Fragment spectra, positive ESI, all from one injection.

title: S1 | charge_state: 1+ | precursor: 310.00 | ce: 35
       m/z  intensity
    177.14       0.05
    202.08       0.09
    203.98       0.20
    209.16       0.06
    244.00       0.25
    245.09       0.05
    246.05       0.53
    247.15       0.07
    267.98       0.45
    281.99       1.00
Reads as inorganic or metal-containing ion. This scan alone may not settle the call. (p = 0.78). RT = 0.8 min

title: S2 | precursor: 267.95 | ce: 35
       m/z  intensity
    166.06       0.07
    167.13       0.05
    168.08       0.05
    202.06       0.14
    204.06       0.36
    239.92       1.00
Reads as inorganic or metal-containing ion. This scan alone may not settle the call. (p = 0.78). RT = 0.9 min

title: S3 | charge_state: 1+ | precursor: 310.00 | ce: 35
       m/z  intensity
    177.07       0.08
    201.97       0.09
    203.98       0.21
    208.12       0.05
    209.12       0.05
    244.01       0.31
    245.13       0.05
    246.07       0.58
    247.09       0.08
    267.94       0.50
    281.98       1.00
Reads as inorganic or metal-containing ion. This scan alone may not settle the call. (p = 0.78). RT = 0.9 min

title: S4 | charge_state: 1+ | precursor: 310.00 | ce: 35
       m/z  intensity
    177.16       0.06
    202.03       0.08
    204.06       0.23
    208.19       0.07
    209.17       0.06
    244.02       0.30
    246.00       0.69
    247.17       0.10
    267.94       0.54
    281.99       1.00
Reads as inorganic or metal-containing ion. This scan alone may not settle the call. (p = 0.78). RT = 0.9 min

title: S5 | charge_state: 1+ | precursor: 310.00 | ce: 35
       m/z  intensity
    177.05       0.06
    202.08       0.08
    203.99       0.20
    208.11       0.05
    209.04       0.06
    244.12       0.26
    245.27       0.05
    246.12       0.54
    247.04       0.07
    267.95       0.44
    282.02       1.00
Reads as inorganic or metal-containing ion. This scan alone may not settle the call. (p = 0.78). RT = 0.8 min

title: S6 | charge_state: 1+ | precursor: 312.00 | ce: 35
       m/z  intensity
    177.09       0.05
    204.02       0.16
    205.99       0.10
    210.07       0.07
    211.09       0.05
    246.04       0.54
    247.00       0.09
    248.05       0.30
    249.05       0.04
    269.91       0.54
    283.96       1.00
Reads as inorganic or metal-containing ion. This scan alone may not settle the call. (p = 0.78). RT = 0.8 min

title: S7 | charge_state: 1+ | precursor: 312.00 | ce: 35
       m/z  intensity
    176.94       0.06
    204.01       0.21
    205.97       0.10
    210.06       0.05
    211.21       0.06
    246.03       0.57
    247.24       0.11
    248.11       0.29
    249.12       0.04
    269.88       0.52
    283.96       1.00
Reads as inorganic or metal-containing ion. (p = 0.80). RT = 0.9 min

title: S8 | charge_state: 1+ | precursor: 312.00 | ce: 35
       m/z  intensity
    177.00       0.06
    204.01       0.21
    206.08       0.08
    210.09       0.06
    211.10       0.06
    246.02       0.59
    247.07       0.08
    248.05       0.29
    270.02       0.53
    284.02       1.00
Reads as inorganic or metal-containing ion. This scan alone may not settle the call. (p = 0.78). RT = 0.9 min

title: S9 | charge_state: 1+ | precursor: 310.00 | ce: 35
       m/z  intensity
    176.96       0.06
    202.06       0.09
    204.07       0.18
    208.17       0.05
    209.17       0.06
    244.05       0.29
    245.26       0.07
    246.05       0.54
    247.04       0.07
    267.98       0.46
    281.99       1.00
Reads as inorganic or metal-containing ion. This scan alone may not settle the call. (p = 0.78). RT = 0.8 min

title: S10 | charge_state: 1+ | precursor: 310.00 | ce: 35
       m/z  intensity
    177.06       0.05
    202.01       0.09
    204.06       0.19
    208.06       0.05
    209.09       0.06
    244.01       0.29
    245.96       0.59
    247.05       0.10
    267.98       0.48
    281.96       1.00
Reads as inorganic or metal-containing ion. This scan alone may not settle the call. (p = 0.78). RT = 0.9 min

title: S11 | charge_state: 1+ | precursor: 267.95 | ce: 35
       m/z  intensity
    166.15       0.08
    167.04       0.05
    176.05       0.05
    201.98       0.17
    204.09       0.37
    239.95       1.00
Reads as inorganic or metal-containing ion. This scan alone may not settle the call. (p = 0.78). RT = 0.8 min

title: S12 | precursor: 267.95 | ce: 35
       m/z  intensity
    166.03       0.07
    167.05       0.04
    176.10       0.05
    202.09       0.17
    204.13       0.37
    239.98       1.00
Reads as inorganic or metal-containing ion. This scan alone may not settle the call. (p = 0.78). RT = 0.8 min

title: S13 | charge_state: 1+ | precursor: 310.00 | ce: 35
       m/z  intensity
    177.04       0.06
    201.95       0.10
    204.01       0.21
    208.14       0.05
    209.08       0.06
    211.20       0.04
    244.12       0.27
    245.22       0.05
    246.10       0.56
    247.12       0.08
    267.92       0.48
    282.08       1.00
Reads as inorganic or metal-containing ion. This scan alone may not settle the call. (p = 0.78). RT = 0.9 min

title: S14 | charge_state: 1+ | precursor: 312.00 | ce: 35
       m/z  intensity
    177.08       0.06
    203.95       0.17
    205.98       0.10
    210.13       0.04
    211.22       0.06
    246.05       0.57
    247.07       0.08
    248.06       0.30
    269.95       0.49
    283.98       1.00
Reads as inorganic or metal-containing ion. This scan alone may not settle the call. (p = 0.78). RT = 0.8 min

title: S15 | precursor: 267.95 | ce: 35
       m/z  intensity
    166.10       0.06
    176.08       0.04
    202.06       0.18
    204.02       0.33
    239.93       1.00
Reads as inorganic or metal-containing ion. This scan alone may not settle the call. (p = 0.78). RT = 0.8 min

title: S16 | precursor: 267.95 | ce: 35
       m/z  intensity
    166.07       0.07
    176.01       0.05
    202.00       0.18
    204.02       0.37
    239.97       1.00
Reads as inorganic or metal-containing ion. This scan alone may not settle the call. (p = 0.78). RT = 0.9 min

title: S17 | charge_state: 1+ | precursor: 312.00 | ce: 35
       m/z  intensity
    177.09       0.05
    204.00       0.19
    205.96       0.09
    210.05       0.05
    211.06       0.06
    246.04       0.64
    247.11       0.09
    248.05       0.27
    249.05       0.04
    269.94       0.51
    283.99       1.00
Reads as inorganic or metal-containing ion. This scan alone may not settle the call. (p = 0.78). RT = 0.8 min

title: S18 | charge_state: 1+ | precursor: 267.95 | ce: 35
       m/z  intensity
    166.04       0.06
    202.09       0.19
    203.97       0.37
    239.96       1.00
Reads as inorganic or metal-containing ion. (p = 0.80). RT = 0.9 min

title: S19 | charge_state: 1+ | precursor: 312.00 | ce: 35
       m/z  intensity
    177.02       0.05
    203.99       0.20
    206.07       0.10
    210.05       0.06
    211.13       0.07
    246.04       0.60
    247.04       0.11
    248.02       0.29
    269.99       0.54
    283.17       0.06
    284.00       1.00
Reads as inorganic or metal-containing ion. This scan alone may not settle the call. (p = 0.78). RT = 0.9 min

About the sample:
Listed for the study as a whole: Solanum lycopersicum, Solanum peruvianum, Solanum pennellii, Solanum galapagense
MS platform: LTQ-FT (Thermo Fisher Scientific)
Run details: organism: Solanum peruvianum; tissue: fruit; cultivar: LA3858
Data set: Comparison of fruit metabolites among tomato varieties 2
